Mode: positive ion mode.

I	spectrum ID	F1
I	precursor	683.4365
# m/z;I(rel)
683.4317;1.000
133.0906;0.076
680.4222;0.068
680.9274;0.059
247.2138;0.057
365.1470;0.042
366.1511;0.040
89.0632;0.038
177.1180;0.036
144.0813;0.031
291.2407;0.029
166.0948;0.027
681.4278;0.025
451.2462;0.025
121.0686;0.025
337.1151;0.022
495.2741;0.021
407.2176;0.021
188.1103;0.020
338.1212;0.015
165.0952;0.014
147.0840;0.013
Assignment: Ion formula probably C35H64NaO11+. A better scan would help confirm this. tR 419 s.

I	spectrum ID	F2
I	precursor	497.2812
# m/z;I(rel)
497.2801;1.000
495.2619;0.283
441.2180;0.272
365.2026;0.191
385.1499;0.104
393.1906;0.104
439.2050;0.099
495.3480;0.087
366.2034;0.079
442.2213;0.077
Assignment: Losses from the precursor: C4H8 to 441.2180. The ion is C28H43NaO4P+. This ion alone may not settle the call. tR 486 s.

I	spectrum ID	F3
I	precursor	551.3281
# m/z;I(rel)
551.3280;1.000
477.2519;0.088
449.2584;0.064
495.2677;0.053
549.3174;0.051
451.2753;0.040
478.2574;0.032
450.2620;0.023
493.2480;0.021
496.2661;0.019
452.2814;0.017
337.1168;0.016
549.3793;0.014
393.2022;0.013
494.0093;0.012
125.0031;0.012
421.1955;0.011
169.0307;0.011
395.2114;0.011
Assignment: Losses from the precursor: C4H8 to 495.2677. Ion formula probably C33H44FN2O4+. A better scan would help confirm this. tR 503 s.
Possible structures for C33H43FN2O4 [M+H]+ (probability): Cc1nc2c(cc(C3CCC(C)(C)CC3)n2C)c(-c2cc(F)c3c(c2C)CCCO3)c1C(OC(C)(C)C)C(=O)O: 0.27; other: 0.73

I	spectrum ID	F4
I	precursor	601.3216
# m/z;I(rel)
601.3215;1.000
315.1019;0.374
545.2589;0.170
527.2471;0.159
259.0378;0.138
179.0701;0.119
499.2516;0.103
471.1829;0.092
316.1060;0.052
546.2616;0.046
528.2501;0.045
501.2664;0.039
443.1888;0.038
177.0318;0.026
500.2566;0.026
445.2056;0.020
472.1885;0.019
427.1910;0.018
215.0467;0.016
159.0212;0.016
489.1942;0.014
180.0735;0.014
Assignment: Losses from the precursor: C4H8 to 545.2589. Tentative formulas, best first: C28H50NaO12+ 0.13. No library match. tR 493 s.

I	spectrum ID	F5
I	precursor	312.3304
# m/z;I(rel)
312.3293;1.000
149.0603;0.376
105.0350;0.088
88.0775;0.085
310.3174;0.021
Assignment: The ion is C20H42NO+. A better scan would help confirm this. tR 531 s.

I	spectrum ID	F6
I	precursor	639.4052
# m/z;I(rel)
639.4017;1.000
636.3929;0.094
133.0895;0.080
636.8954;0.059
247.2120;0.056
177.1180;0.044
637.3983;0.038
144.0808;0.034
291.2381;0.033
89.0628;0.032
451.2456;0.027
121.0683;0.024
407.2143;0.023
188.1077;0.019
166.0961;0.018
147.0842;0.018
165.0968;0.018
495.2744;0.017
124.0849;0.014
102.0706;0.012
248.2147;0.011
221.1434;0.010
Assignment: Ion formula probably C33H60NaO10+. A better scan would help confirm this. tR 420 s.

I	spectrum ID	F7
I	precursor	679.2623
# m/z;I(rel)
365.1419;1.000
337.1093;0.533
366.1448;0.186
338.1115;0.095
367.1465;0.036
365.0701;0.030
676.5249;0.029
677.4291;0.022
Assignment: Tentative formulas, best first: C33H43O15+ 0.35. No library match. tR 510 s.

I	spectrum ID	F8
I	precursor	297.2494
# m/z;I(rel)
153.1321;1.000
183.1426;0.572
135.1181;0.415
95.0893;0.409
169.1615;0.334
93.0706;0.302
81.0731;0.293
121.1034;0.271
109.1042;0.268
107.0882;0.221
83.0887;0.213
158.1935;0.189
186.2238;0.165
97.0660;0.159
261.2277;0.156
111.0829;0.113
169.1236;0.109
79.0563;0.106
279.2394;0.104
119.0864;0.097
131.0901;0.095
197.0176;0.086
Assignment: Losses from the precursor: H2O to 279.2394, 2 H2O to 261.2277. Low-mass fragments fit 93.0706 C7H9+. No formula scored well. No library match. tR 425 s.

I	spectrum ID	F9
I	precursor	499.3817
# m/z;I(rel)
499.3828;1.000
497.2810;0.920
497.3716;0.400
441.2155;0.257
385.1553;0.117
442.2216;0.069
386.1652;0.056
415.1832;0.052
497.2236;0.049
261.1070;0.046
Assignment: Ion formula probably C32H51O4+. A better scan would help confirm this. Much of the strong signal is not assigned to this ion. tR 490 s.

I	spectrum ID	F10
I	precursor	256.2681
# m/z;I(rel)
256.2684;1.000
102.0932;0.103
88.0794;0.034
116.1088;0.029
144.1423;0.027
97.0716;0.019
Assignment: Low-mass fragments fit 116.1088 C6H14NO+, 102.0932 C5H12NO+. No formula scored well. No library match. tR 465 s.

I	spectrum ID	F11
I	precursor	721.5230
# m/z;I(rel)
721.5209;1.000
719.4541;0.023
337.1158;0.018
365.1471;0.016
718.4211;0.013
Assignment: The ion is C40H74NaO9+. This ion alone may not settle the call. tR 473 s.

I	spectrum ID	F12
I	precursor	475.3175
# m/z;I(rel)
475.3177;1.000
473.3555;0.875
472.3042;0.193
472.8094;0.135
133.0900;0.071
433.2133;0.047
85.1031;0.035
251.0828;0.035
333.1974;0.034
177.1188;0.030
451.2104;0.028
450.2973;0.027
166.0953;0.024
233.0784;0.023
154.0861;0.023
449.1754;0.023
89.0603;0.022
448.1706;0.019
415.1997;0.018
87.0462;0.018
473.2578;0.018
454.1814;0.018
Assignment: Ion formula probably C27H43N2O5+. This spectrum alone may not be enough to confirm it. Much of the strong signal is not assigned to this ion. tR 433 s.

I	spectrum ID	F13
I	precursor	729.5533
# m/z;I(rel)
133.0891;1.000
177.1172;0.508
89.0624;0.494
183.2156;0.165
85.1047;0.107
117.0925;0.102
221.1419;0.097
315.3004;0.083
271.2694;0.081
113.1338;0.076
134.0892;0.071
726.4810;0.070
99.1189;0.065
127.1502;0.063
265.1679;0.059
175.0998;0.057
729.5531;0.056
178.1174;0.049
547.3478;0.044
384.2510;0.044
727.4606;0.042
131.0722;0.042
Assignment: Low-mass fragments fit 127.1502 C9H19+, 113.1338 C8H17+, 99.1189 C7H15+. No formula scored well. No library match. tR 443 s.

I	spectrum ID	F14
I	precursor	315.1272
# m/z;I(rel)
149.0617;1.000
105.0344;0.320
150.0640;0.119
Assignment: [M+H]+ of C18H18O5; probably Diethylene glycol dibenzoate, O=C(OCCOCCOC(=O)c1ccccc1)c1ccccc1 or a near isomer. tR 484 s.
Possible structures for C18H18O5 [M+H]+ (probability): Diethylene glycol dibenzoate, O=C(OCCOCCOC(=O)c1ccccc1)c1ccccc1: 0.45; other: 0.55

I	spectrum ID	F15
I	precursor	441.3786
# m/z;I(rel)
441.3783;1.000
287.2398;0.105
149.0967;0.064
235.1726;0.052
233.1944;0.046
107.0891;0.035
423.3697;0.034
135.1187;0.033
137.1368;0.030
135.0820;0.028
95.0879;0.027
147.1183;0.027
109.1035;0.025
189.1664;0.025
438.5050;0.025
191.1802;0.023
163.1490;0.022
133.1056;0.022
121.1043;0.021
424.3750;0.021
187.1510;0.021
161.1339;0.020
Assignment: Losses from the precursor: H2O to 423.3697. Ion formula probably C30H49O2+. A better scan would help confirm this. tR 534 s.
Possible structures for C30H48O2 [M+H]+ (probability): 11-oxo-alpha-amyrin, CC1CCC2(C)CCC3(C)C(=CC(=O)C4C5(C)CCC(O)C(C)(C)C5CCC43C)C2C1C: 0.11; 11-oxo-beta-amyrin, CC1(C)CCC2(C)CCC3(C)C(=CC(=O)C4C5(C)CCC(O)C(C)(C)C5CCC43C)C2C1: 0.09; other: 0.80

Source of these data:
Source: Homo sapiens
Mass spectrometer: maXis
Preparation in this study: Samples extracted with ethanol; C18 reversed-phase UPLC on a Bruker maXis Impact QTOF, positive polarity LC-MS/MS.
Material: skin swab
Method: C18 RP-UPLC maXis Impact positive mode
Clinical group: healthy late preterm infant
Repository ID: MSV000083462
